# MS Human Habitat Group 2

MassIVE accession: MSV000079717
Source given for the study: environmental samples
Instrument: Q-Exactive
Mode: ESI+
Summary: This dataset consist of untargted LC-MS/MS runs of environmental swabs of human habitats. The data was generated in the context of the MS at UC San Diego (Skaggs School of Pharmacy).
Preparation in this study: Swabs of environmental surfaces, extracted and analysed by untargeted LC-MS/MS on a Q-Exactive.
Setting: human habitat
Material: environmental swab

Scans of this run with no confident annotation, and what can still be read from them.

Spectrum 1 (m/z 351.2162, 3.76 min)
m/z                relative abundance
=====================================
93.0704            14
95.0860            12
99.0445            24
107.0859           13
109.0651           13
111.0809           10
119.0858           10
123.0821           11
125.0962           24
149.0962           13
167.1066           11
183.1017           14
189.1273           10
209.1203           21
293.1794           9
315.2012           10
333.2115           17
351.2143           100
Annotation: Low-mass fragments fit 149.0962 C10H13O+, 125.0962 C8H13O+, 119.0858 C9H11+, 111.0809 C7H11O+, 109.0651 C7H9O+, 107.0859 C8H11+, 99.0445 C5H7O2+, 95.0860 C7H11+, 93.0704 C7H9+.

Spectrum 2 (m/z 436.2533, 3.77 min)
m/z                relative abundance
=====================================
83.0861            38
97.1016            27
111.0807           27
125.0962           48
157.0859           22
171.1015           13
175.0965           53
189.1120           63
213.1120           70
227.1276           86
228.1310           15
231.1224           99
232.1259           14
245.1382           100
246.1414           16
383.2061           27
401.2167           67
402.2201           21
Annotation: Tentative composition C20H38NO9+.
Peak assignments: 401.2167 C20H33O8+ (H2O + NH3 lost) | 383.2061 C20H31O7+ (2 H2O + NH3 lost) | 245.1382 C12H21O5+ | 231.1224 C11H19O5+ | 227.1276 C12H19O4+ | 213.1120 C11H17O4+ | 189.1120 C9H17O4+ | 175.0965 C8H15O4+ | 171.1015 C9H15O3+ | 157.0859 C8H13O3+ | 125.0962 C8H13O+ | 111.0807 C7H11O+ | 97.1016 C7H13+ | 83.0861 C6H11+

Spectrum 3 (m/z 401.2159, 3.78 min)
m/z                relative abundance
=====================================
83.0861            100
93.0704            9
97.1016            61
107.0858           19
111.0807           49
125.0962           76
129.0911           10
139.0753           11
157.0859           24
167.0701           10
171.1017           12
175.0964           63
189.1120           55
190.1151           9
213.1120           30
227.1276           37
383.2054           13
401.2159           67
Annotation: Tentative composition C20H33O8+. Estimated probability 0.70.
Peak assignments: 401.2159 C20H33O8+ (precursor) | 383.2054 C20H31O7+ (H2O lost) | 227.1276 C12H19O4+ | 213.1120 C11H17O4+ | 189.1120 C9H17O4+ | 175.0964 C8H15O4+ | 171.1017 C9H15O3+ | 167.0701 C9H11O3+ | 157.0859 C8H13O3+ | 139.0753 C8H11O2+ | 129.0911 C7H13O2+ | 125.0962 C8H13O+ | 111.0807 C7H11O+ | 107.0858 C8H11+ | 97.1016 C7H13+ | 93.0704 C7H9+ | 83.0861 C6H11+

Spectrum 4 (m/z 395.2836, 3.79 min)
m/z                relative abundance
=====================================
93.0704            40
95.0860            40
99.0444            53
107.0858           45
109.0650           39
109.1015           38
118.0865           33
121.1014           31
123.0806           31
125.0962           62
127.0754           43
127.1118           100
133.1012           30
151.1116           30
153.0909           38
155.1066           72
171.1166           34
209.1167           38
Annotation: Low-mass fragments fit 171.1166 C13H15+, 155.1066 C9H15O2+, 151.1116 C10H15O+, 127.1118 C8H15O+, 127.0754 C7H11O2+, 125.0962 C8H13O+, 123.0806 C8H11O+, 121.1014 C9H13+, 118.0865 C5H12NO2+, 109.1015 C8H13+, 109.0650 C7H9O+, 107.0858 C8H11+, 99.0444 C5H7O2+, 95.0860 C7H11+, 93.0704 C7H9+.

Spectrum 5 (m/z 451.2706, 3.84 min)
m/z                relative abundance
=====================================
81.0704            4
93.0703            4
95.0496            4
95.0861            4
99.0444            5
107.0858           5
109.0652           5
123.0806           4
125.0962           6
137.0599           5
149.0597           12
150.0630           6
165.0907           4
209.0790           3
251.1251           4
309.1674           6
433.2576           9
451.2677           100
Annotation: Low-mass fragments fit 125.0962 C8H13O+, 123.0806 C8H11O+, 109.0652 C7H9O+, 107.0858 C8H11+, 99.0444 C5H7O2+, 95.0861 C7H11+, 95.0496 C6H7O+, 93.0703 C7H9+, 81.0704 C6H9+.

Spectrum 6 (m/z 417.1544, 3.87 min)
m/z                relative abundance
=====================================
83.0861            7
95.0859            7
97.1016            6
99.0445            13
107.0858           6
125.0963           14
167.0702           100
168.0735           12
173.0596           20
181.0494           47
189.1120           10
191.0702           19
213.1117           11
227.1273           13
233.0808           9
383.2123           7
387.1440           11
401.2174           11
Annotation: Ion C22H25O8+, likely [M+H]+ of C22H24O8; structure open. Estimated probability 0.78.
Peak assignments: 387.1440 C21H23O7+ (CH2O lost) | 233.0808 C13H13O4+ | 227.1273 C12H19O4+ | 213.1117 C11H17O4+ | 191.0702 C11H11O3+ | 189.1120 C9H17O4+ | 181.0494 C9H9O4+ | 173.0596 C11H9O2+ | 167.0702 C9H11O3+ | 125.0963 C8H13O+ | 107.0858 C8H11+ | 99.0445 C5H7O2+ | 97.1016 C7H13+ | 95.0859 C7H11+ | 83.0861 C6H11+
Structure candidates, most likely first: 0.07 COc1cc(C2OCC3C(c4cc(OC)c5c(c4)OCO5)OCC23)cc(OC)c1O as [M+H]+ | 0.04 COc1cc(C2OCC3C(c4cc(OC)c(O)c(OC)c4)OCC23)cc(C=O)c1O as [M+H]+ | 0.04 Ciwujiatone, COc1cc(C(=O)C2COC(c3cc(OC)c(O)c(OC)c3)C2CO)cc(OC)c1O as [M+H-H2O]+ | 0.04 1-Acetoxypinoresinol, COc1cc(C2OCC3(OC(C)=O)C(c4ccc(O)c(OC)c4)OCC23)ccc1O as [M+H]+ | 0.81 not listed

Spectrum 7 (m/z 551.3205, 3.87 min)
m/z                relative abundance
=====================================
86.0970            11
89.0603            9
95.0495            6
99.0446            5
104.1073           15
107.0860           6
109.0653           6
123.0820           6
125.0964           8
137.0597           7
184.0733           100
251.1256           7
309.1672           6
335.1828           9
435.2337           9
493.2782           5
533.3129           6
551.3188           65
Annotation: Low-mass fragments fit 125.0964 C8H13O+, 109.0653 C7H9O+, 107.0860 C8H11+, 104.1073 C5H14NO+, 99.0446 C5H7O2+, 95.0495 C6H7O+, 89.0603 C4H9O2+, 86.0970 C5H12N+.

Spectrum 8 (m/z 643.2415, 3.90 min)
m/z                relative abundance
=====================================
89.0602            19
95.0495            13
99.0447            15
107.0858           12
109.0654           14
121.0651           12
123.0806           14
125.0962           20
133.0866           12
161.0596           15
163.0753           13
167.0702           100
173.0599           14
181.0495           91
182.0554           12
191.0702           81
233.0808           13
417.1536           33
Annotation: Low-mass fragments fit 125.0962 C8H13O+, 123.0806 C8H11O+, 121.0651 C8H9O+, 109.0654 C7H9O+, 107.0858 C8H11+, 99.0447 C5H7O2+, 95.0495 C6H7O+, 89.0602 C4H9O2+. Formula candidates: C30H43O13S+ 0.12.
